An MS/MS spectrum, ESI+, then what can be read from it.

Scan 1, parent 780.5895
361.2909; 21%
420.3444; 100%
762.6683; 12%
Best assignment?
Tentative composition C45H83NO7P+. This scan alone may not settle the call. It comes off at 23.1 min.

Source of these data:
Organism or sample type: Homo sapiens
Acquired on: LTQ Velos ETD
Sample: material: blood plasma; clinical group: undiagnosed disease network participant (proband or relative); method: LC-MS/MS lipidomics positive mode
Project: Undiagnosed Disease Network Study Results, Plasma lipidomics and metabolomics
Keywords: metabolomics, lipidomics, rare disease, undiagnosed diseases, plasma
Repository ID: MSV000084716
